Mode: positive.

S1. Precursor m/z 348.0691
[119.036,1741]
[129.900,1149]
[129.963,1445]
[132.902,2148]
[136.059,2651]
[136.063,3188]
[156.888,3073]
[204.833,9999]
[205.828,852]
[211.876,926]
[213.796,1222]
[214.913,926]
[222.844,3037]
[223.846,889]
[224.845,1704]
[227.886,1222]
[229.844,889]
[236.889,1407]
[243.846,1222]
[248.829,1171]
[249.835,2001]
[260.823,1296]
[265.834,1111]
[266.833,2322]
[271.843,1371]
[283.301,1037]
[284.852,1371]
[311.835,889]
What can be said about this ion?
Tentative composition C10H15N5O7P+. This spectrum alone may not be enough to confirm it. Some main peaks are unassigned, so the spectrum may be mixed. The spectrum may be mixed. It comes off at 17.2 min. Energy setting: 15.

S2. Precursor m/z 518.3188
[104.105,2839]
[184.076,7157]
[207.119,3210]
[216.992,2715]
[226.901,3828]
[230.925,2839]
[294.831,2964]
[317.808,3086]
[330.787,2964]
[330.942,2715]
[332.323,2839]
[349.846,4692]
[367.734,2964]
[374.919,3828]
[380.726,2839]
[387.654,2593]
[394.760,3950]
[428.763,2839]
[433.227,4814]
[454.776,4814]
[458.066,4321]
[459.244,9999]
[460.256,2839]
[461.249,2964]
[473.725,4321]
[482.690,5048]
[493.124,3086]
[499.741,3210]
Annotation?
Tentative composition C24H50NNaO7P+. Some main peaks are unassigned, so the spectrum may be mixed. The spectrum may be mixed. It comes off at 17.3 min. Energy setting: 15.

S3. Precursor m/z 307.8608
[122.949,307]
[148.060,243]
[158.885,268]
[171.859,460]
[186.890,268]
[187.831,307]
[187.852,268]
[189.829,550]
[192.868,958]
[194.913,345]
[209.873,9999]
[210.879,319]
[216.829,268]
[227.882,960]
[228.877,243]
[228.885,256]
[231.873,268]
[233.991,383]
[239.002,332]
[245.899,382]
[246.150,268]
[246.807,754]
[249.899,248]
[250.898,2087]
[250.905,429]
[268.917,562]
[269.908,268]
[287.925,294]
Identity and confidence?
Likely inorganic or metal-containing ion. A better scan would help confirm this. It comes off at 17.4 min. Energy setting: 15.

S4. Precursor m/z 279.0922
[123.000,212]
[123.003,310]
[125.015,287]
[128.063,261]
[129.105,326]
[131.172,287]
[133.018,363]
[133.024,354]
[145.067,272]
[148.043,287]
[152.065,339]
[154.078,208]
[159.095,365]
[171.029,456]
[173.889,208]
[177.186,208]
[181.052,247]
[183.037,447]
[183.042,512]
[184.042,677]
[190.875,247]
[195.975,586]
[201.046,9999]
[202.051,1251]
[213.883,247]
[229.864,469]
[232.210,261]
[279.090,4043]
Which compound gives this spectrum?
[M+H]+ of C18H15OP; best candidate, uncertain: Triphenylphosphine oxide, O=P(c1ccccc1)(c1ccccc1)c1ccccc1. Likely class: Benzene and substituted derivatives. It comes off at 17.5 min. Energy setting: 15.
Fragment ions: 279.090 precursor; 201.046 C12H10OP+ (loss of C6H6)
Chance of each structure for C18H15OP [M+H]+: Triphenylphosphine oxide, O=P(c1ccccc1)(c1ccccc1)c1ccccc1: 58%; other: 42%

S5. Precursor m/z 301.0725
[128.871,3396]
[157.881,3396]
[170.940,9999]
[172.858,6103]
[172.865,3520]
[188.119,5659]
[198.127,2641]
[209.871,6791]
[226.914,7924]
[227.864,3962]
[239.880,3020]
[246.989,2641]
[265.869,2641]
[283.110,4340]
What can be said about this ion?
Tentative composition C18H15NaOP+. Another ion of the same compound would help confirm this. Some main peaks are unassigned, so the spectrum may be mixed. It comes off at 17.5 min. Energy setting: 15.

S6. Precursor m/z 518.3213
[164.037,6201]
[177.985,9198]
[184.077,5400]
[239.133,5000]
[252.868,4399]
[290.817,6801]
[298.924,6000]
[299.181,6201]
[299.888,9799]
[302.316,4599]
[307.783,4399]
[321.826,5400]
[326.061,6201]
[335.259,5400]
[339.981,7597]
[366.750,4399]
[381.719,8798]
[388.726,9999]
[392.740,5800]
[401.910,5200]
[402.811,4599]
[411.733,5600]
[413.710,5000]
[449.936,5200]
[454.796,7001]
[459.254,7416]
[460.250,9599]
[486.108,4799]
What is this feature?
Tentative composition C24H50NNaO7P+. A better scan would help confirm this. Some main peaks are unassigned, so the spectrum may be mixed. The spectrum may be mixed. It comes off at 17.6 min. Energy setting: 15.

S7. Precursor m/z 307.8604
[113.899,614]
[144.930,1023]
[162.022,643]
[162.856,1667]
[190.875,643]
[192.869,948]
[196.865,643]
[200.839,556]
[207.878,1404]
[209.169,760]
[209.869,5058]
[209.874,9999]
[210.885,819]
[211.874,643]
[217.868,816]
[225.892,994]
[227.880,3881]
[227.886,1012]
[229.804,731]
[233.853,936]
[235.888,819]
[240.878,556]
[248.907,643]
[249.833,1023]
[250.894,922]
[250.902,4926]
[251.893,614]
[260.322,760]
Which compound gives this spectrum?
Likely inorganic or metal-containing ion. A better scan would help confirm this. It comes off at 17.7 min. Energy setting: 15.

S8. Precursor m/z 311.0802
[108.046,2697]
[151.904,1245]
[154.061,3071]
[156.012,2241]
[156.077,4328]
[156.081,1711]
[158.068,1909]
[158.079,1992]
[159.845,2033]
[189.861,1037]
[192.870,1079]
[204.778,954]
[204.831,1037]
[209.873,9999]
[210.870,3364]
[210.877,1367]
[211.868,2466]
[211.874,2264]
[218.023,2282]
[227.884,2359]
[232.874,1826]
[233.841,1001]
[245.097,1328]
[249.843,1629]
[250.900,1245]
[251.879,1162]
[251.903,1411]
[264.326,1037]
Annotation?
Tentative composition C12H15N4O4S+. Some main peaks are unassigned, so the spectrum may be mixed. It comes off at 17.8 min. Energy setting: 15.

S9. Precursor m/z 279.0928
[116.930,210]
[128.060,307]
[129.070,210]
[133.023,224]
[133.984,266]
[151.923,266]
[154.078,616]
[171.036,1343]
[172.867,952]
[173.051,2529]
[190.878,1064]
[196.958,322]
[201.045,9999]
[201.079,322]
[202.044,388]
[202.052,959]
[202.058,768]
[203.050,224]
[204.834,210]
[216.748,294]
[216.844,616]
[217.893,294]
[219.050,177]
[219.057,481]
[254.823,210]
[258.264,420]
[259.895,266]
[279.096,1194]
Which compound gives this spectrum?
The ion is C18H16OP+. A better scan would help confirm this. It comes off at 17.8 min. Energy setting: 15.

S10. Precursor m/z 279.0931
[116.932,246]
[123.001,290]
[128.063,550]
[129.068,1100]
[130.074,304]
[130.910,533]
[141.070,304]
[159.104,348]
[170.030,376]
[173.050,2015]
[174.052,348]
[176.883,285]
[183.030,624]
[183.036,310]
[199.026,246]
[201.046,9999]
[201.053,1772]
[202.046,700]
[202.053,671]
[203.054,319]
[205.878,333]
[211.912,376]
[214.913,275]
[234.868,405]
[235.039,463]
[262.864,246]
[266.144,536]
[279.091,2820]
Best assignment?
Tentatively Triphenylphosphine oxide, O=P(c1ccccc1)(c1ccccc1)c1ccccc1 or a related isomer (C18H15OP, [M+H]+). It comes off at 18.1 min. Energy setting: 15.
Fragment ions: 279.091 precursor; 201.046 C12H10OP+ (loss of C6H6)
Chance of each structure for C18H15OP [M+H]+: Triphenylphosphine oxide, O=P(c1ccccc1)(c1ccccc1)c1ccccc1: 34%; other: 66%

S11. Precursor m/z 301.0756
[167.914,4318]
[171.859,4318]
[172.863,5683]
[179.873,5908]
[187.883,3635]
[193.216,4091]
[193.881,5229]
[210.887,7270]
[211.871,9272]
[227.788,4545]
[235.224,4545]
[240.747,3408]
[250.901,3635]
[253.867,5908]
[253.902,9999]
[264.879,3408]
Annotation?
Tentative composition C18H15NaOP+. Another ion of the same compound would help confirm this. Some main peaks are unassigned, so the spectrum may be mixed. It comes off at 18.2 min. Energy setting: 15.

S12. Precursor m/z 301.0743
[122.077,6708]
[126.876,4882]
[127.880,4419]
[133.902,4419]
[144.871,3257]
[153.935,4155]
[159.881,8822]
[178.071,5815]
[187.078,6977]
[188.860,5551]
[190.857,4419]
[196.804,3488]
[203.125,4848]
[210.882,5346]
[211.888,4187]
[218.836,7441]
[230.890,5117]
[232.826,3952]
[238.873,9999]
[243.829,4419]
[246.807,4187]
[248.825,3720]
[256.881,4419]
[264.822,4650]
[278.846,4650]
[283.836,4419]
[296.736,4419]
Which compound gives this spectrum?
The ion is C18H15NaOP+. Another ion of the same compound would help confirm this. Some main peaks are unassigned, so the spectrum may be mixed. It comes off at 18.5 min. Energy setting: 15.

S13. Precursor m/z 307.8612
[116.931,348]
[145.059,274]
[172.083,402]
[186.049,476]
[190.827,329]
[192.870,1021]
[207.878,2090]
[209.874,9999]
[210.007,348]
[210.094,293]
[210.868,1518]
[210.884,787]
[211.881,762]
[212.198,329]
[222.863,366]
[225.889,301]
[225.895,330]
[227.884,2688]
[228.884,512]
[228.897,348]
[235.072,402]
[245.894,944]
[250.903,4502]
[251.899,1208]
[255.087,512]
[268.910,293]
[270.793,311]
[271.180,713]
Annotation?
Likely inorganic or metal-containing ion. A better scan would help confirm this. It comes off at 18.6 min. Energy setting: 15.

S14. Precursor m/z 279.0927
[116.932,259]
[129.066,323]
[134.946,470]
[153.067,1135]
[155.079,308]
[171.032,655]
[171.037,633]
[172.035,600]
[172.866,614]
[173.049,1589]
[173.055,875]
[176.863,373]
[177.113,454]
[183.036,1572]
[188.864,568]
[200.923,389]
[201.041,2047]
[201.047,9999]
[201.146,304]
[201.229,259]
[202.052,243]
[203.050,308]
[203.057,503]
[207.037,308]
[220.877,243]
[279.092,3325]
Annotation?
[M+H]+ of C18H15OP; best candidate, uncertain: Triphenylphosphine oxide, O=P(c1ccccc1)(c1ccccc1)c1ccccc1. Likely class: Benzene and substituted derivatives. A better scan would help confirm this. It comes off at 18.6 min. Energy setting: 15.
Fragment ions: 279.092 precursor; 201.047 C12H10OP+ (loss of C6H6)
Chance of each structure for C18H15OP [M+H]+: Triphenylphosphine oxide, O=P(c1ccccc1)(c1ccccc1)c1ccccc1: 67%; other: 33%

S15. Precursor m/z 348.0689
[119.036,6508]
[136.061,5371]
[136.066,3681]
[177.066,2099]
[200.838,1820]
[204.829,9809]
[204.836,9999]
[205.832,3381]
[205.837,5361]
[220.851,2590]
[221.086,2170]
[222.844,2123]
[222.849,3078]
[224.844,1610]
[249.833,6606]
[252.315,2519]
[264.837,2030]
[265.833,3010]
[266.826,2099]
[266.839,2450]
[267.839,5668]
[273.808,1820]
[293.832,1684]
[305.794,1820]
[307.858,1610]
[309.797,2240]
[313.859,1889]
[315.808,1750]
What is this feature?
Tentative composition C10H15N5O7P+. Some main peaks are unassigned, so the spectrum may be mixed. The spectrum may be mixed. It comes off at 18.6 min. Energy setting: 15.

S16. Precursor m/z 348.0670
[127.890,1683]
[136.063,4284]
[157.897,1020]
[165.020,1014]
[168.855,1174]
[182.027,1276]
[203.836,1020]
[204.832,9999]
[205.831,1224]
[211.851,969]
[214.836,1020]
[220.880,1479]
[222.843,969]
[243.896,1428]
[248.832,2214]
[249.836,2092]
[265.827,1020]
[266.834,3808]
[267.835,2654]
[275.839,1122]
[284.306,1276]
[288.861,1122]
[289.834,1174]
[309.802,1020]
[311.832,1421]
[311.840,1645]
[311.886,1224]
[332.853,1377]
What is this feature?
Tentative composition C10H15N5O7P+. A better scan would help confirm this. Some main peaks are unassigned, so the spectrum may be mixed. The spectrum may be mixed. It comes off at 18.8 min. Energy setting: 15.

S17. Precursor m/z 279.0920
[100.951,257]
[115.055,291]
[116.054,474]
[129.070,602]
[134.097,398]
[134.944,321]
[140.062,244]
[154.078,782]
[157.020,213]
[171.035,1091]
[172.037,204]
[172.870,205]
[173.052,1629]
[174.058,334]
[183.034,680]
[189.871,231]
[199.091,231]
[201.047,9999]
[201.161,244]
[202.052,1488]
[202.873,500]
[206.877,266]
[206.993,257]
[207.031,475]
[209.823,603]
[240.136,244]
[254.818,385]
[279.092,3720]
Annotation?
[M+H]+ of C18H15OP; best candidate, uncertain: Triphenylphosphine oxide, O=P(c1ccccc1)(c1ccccc1)c1ccccc1. Likely class: Benzene and substituted derivatives. A better scan would help confirm this. It comes off at 18.9 min. Energy setting: 15.
Fragment ions: 279.092 precursor; 201.047 C12H10OP+ (loss of C6H6)
Chance of each structure for C18H15OP [M+H]+: Triphenylphosphine oxide, O=P(c1ccccc1)(c1ccccc1)c1ccccc1: 70%; other: 30%

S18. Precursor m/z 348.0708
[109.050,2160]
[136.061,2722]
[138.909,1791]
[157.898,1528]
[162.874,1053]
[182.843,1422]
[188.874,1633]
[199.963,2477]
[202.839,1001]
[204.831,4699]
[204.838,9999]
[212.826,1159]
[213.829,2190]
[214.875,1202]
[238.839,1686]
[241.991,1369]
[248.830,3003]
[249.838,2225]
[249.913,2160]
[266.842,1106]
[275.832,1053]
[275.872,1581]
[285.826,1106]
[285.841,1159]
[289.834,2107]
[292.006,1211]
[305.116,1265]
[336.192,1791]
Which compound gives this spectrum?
Tentative composition C10H15N5O7P+. A better scan would help confirm this. Some main peaks are unassigned, so the spectrum may be mixed. The spectrum may be mixed. It comes off at 18.9 min. Energy setting: 15.

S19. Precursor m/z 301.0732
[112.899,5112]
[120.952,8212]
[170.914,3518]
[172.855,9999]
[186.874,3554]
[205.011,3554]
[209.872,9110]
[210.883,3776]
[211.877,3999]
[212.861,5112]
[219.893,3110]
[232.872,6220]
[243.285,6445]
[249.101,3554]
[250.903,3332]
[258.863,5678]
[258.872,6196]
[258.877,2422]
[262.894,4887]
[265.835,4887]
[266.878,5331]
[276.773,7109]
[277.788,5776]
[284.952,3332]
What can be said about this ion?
Tentative composition C18H15NaOP+. Another ion of the same compound would help confirm this. Some main peaks are unassigned, so the spectrum may be mixed. It comes off at 19.0 min. Energy setting: 15.

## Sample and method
Acquired on: Waters SYNAPT G2-S
